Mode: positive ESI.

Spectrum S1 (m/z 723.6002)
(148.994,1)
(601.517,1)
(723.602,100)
Tentative composition C46H79N2O4+. This scan alone may not settle the call. It comes off at 9.6 min.

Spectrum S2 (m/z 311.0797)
(92.049,9) = C6H6N+ from *c1ccc(N)cc1
(108.044,34) = C6H6NO+
(109.048,3)
(126.065,2)
(127.049,3)
(141.053,3)
(154.059,9) = C6H8N3O2+ from *Nc1cc(OC)nc(OC)n1
(155.067,7)
(156.010,38) = C6H6NO2S+ from *S(=O)(=O)c1ccc(N)cc1
(156.076,100) = C6H10N3O2+ from *Nc1cc(OC)nc(OC)n1
(157.077,4)
(158.010,3)
(173.057,7)
(218.022,8) = C6H8N3O4S+ from *S(=O)(=O)Nc1cc(OC)nc(OC)n1
(230.078,4)
(236.032,3)
(245.104,13) = C12H13N4O2+ (loss of H2O2S)
(311.079,16) = precursor
Likely Sulfadimethoxine, COc1cc(NS(=O)(=O)c2ccc(N)cc2)nc(OC)n1 (C12H14N4O4S, [M+H]+). Class: Benzene and substituted derivatives. It comes off at 4.3 min.
Chance of each structure for C12H14N4O4S [M+H]+: Sulfadimethoxine, COc1cc(NS(=O)(=O)c2ccc(N)cc2)nc(OC)n1 (79%); sulphamoprine, COc1cc(OC)nc(NS(=O)(=O)c2ccc(N)cc2)n1 (9%); Sulfadoxine, COc1ncnc(NS(=O)(=O)c2ccc(N)cc2)c1OC (5%); not listed (7%)

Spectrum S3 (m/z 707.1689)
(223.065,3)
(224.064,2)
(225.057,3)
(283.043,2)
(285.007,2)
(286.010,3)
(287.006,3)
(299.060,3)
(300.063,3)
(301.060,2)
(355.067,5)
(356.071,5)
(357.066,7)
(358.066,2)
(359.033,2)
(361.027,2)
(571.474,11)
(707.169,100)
Reads as siloxane background ion. This scan alone may not settle the call. It comes off at 10.0 min.

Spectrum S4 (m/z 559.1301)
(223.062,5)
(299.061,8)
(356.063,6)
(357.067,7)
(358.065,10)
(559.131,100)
Reads as siloxane background ion. This scan alone may not settle the call. It comes off at 9.0 min.

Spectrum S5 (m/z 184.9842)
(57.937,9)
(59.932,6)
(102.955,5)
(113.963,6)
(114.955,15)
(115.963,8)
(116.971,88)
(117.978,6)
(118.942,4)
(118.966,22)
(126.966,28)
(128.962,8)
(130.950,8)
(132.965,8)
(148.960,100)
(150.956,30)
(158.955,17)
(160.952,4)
Reads as inorganic or metal-containing ion. It comes off at 13.2 min.

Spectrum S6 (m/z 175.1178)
(70.066,100) = C4H8N+
(71.050,3)
(71.068,5)
(72.082,4) = C4H10N+
(84.081,3)
(98.060,4)
(112.085,4)
(113.070,17) = C5H9N2O+ (loss of CH6N2O)
(114.055,4) = C5H8NO2+ (loss of CH7N3)
(115.086,3)
(116.071,15) = C5H10NO2+ from *CCCC(N)C(=O)O
(118.085,4)
(130.098,20) = C5H12N3O+ (loss of CH3NO)
(131.097,4)
(158.093,6) = C6H12N3O2+ (loss of NH3)
(159.075,3)
(175.117,7) = precursor
Likely Arginine, NC(N)=NCCCC(N)C(=O)O (C6H14N4O2, [M+H]+). Class: Carboxylic acids and derivatives. It comes off at 0.3 min.
Chance of each structure for C6H14N4O2 [M+H]+: Arginine, NC(N)=NCCCC(N)C(=O)O (84%); not listed (16%)

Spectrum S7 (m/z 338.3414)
(81.070,44) = C6H9+
(83.085,88) = C6H11+
(93.070,46) = C7H9+
(95.085,55) = C7H11+
(97.065,47) = C6H9O+
(97.101,100) = C7H13+
(100.076,65) = C5H10NO+
(107.085,56) = C8H11+
(109.101,52) = C8H13+
(111.080,59) = C7H11O+
(114.091,76) = C6H12NO+
(121.100,73) = C9H13+
(125.095,54) = C8H13O+
(128.106,50) = C7H14NO+
(135.116,86) = C10H15+
(149.131,52) = C11H17+
(303.304,54) = C22H39+ (loss of H2O + NH3)
(338.342,89) = precursor
A weak lead: FA 22:1 amide, C22H43NO, [M+H]+. It comes off at 9.7 min.

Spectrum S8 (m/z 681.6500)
(100.111,9) = C6H14N+
(117.137,4) = C6H17N2+
(364.358,22) = C24H46NO+
(365.361,6)
(381.384,100) = C24H49N2O+
(382.387,31)
(383.389,2)
(627.613,2)
(645.629,78) = C42H81N2O2+ (loss of 2 H2O)
(646.635,41)
(647.636,7)
(663.637,9) = C42H83N2O3+ (loss of H2O)
(664.648,3)
(681.642,4) = precursor
[M+H]+ of C42H84N2O4; a weak lead is CCCCCCC(O)CCCCCCCCCCC(=O)NCCCCCCNC(=O)CCCCCCCCCCC(O)CCCCCC or something close to it. It comes off at 9.6 min.
Chance of each structure for C42H84N2O4 [M+H]+: CCCCCCC(O)CCCCCCCCCCC(=O)NCCCCCCNC(=O)CCCCCCCCCCC(O)CCCCCC (51%); CCCCCCCCC(O)CCCCCCCCC(=O)NCCCCCCNC(=O)CCCCCCCCC(O)CCCCCCCC (4%); not listed (45%)

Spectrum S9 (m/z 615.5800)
(559.518,12) = C34H68N2NaO2+ (loss of C4H8)
(560.523,2)
(615.580,100) = precursor
[M+Na]+ of C38H76N2O2; a weak lead is CCCCCCCCCCCCCCCCCC(=O)NCCNC(=O)CCCCCCCCCCCCCCCCC or something close to it. Class: Fatty Acyls. Another ion of the same compound would help confirm this. It comes off at 12.0 min.

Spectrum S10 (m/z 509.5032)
(226.216,15) = C14H28NO+
(243.241,5) = C14H31N2O+
(253.264,10) = C16H33N2+
(254.247,98) = C16H32NO+
(255.249,21)
(271.273,16) = C16H35N2O+
(281.295,11) = C18H37N2+
(282.279,100) = C18H36NO+
(283.281,17)
(284.292,4)
(299.308,15)
(300.307,3)
(310.309,19) = C20H40NO+
(381.807,3)
[M+H]+ of C32H64N2O2; a weak lead is N-[2-(tetradecanoylamino)ethyl]hexadecanamide, CCCCCCCCCCCCCCCC(=O)NCCNC(=O)CCCCCCCCCCCCC or something close to it. It comes off at 11.2 min.
Chance of each structure for C32H64N2O2 [M+H]+: N-[2-(tetradecanoylamino)ethyl]hexadecanamide, CCCCCCCCCCCCCCCC(=O)NCCNC(=O)CCCCCCCCCCCCC (50%); not listed (50%)

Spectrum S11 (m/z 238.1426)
(91.055,3)
(109.064,9) = C7H9O+
(119.085,5) = C9H11+
(135.101,3)
(136.111,33) = C9H14N+
(137.097,6)
(148.075,17) = C9H10NO+ (loss of C4H10O2)
(150.128,5) = C10H16N+ (loss of C3H4O3)
(162.090,4)
(178.122,100) = C11H16NO+ (loss of C2H4O2)
(179.122,9)
(238.143,9) = precursor
C13H20NO3+; most likely C13H19NO3 as [M+H]+. No structure assigned. It comes off at 5.4 min.

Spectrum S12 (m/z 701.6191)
(105.069,3)
(131.084,4) = C10H11+
(276.268,3)
(355.299,9) = C25H39O+
(356.303,2)
(367.298,3)
(384.325,100) = C26H42NO+
(385.329,27)
(386.333,5)
(401.352,43) = C26H45N2O+
(402.355,12)
(403.360,2)
(665.598,27) = C44H77N2O2+ (loss of 2 H2O)
(666.601,14)
(667.605,3)
Tentative composition C44H81N2O4+. Class: Fatty Acyls. It comes off at 9.6 min.
Chance of each structure for C44H80N2O4 [M+H]+: CCCCCCC(O)CCCCCCCCCCC(=O)NCc1cccc(CNC(=O)CCCCCCCCCCC(O)CCCCCC)c1 (28%); CCCCCCC(O)CCCCCCCCCCC(=O)NCc1ccc(CNC(=O)CCCCCCCCCCC(O)CCCCCC)cc1 (17%); CCCCCCCC(O)CCCCCCCCCC(=O)NCc1cccc(CNC(=O)CCCCCCCCCC(O)CCCCCCC)c1 (3%); not listed (52%)

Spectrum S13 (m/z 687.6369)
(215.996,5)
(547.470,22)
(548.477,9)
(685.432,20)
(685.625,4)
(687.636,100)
Composition C42H84N2NaO3+; not identified further. Another ion of the same compound would help confirm this. It comes off at 11.3 min.

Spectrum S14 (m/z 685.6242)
(105.069,8) = C8H9+
(131.084,3)
(145.101,3)
(355.300,5) = C25H39O+
(384.325,64) = C26H42NO+
(385.331,18)
(386.341,100) = C26H44NO+
(387.344,25)
(388.348,5)
(401.351,23) = C26H45N2O+
(402.359,6)
(403.368,21) = C26H47N2O+
(404.370,8)
(547.472,12)
(548.477,4)
(667.612,20) = C44H79N2O2+ (loss of H2O)
(668.619,9)
(669.615,3)
Tentative composition C44H81N2O3+. It comes off at 11.1 min.
Chance of each structure for C44H80N2O3 [M+H]+: CCCCCCCCCCCCCCCCCC(=O)NCc1cccc(CNC(=O)CCCCCCCCCCC(O)CCCCCC)c1 (26%); not listed (74%)

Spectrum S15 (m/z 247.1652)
(107.060,6) = C6H7N2+
(124.086,100) = C6H10N3+
(125.088,7)
(148.086,39) = C8H10N3+ (loss of C4H9N3)
(165.111,18) = C8H13N4+ (loss of C4H6N2)
(187.093,6)
Tentative composition C12H19N6+. It comes off at 13.2 min.

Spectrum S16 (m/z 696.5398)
(147.117,5) = C11H15+
(258.243,15) = C15H32NO2+
(259.242,11) = C19H31+
(262.251,19) = C18H32N+
(263.254,7)
(276.269,100) = C19H34N+
(277.271,22)
(278.281,4) = C19H36N+
(294.277,8) = C19H36NO+
(336.290,5) = C21H38NO2+
(354.298,4) = C21H40NO3+
(516.479,21) = C34H62NO2+
(517.477,12)
(518.491,11) = C34H64NO2+
(519.501,6)
(534.485,7) = C34H64NO3+
(575.503,7) = C37H67O4+
(696.547,5)
A weak lead: HexCer 34:3;O2, C40H73NO8, [M+H]+. It comes off at 9.9 min.

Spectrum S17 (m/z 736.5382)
(148.995,1)
(164.008,1)
(306.239,1) = C19H32NO2+
(736.534,100) = precursor
Tentative composition C42H74NO9+. This scan alone may not settle the call. It comes off at 9.8 min.

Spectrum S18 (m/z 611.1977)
(85.028,3)
(129.052,5) = C6H9O3+
(153.017,12) = C7H5O4+
(177.054,7) = C10H9O3+
(195.030,6)
(219.030,3)
(263.054,5) = C13H11O6+
(303.085,100) = C16H15O6+
(304.089,20)
(305.092,3)
(345.097,2)
[M+H]+ of C28H34O15; a weak lead is Hesperidin, COc1ccc(C2CC(=O)c3c(O)cc(OC4OC(COC5OC(C)C(O)C(O)C5O)C(O)C(O)C4O)cc3O2)cc1O or something close to it. Class: Flavonoids. It comes off at 4.0 min.
Chance of each structure for C28H34O15 [M+H]+: Hesperidin, COc1ccc(C2CC(=O)c3c(O)cc(OC4OC(COC5OC(C)C(O)C(O)C5O)C(O)C(O)C4O)cc3O2)cc1O (52%); Neohesperidin, COc1ccc(C2CC(=O)c3c(O)cc(OC4OC(CO)C(O)C(O)C4OC4OC(C)C(O)C(O)C4O)cc3O2)cc1O (15%); not listed (33%)

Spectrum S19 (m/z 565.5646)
(281.296,6) = C18H37N2+
(282.278,83) = C18H36NO+
(283.282,18)
(299.302,21) = C18H39N2O+
(300.304,5)
(309.324,13) = C20H41N2+
(310.309,100) = C20H40NO+
(311.314,19)
(312.325,4)
(327.334,26) = C20H43N2O+
(328.342,6)
(565.568,7) = precursor
[M+H]+ of C36H72N2O2; a weak lead is N-[2-(hexadecanoylamino)ethyl]octadecanamide, CCCCCCCCCCCCCCCCCC(=O)NCCNC(=O)CCCCCCCCCCCCCCC or something close to it. Class: Fatty Acyls. It comes off at 9.1 min.
Chance of each structure for C36H72N2O2 [M+H]+: N-[2-(hexadecanoylamino)ethyl]octadecanamide, CCCCCCCCCCCCCCCCCC(=O)NCCNC(=O)CCCCCCCCCCCCCCC (43%); not listed (57%)

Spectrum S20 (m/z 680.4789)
(439.205,32) = C26H32O4P+
(495.267,100) = C30H40O4P+
(496.274,27)
(551.328,89) = C34H48O4P+
(552.335,32)
(607.390,84) = C38H56O4P+ (loss of C4H11N)
(608.398,34)
(663.454,37) = C42H64O4P+ (loss of NH3)
(664.454,23)
(677.466,17)
Likely Tris(2,4-di-tert-butylphenyl)phosphate, CC(C)(C)c1ccc(OP(=O)(Oc2ccc(C(C)(C)C)cc2C(C)(C)C)Oc2ccc(C(C)(C)C)cc2C(C)(C)C)c(C(C)(C)C)c1 (C42H63O4P, [M+NH4]+). Class: Organic phosphoric acids and derivatives. It comes off at 11.8 min.
Chance of each structure for C42H63O4P [M+NH4]+: Tris(2,4-di-tert-butylphenyl)phosphate, CC(C)(C)c1ccc(OP(=O)(Oc2ccc(C(C)(C)C)cc2C(C)(C)C)Oc2ccc(C(C)(C)C)cc2C(C)(C)C)c(C(C)(C)C)c1 (80%); not listed (20%)

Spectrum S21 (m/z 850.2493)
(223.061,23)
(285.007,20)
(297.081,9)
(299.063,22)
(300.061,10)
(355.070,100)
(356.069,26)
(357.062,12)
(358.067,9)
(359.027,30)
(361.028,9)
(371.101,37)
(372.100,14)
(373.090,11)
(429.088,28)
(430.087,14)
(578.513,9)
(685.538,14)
Reads as siloxane background ion. It comes off at 11.0 min.

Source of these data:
Source given for the study: food metagenome
MS platform: maXis
Study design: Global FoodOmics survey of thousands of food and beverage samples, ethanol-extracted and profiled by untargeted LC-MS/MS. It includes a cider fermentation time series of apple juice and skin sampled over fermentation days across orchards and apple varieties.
Extract: ethanol-water
Method: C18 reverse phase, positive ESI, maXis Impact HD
Material: food
Project: GFOP - Food - Plate1-26;28
Keywords: Food, Global FoodOmics, GFOP, Beverage
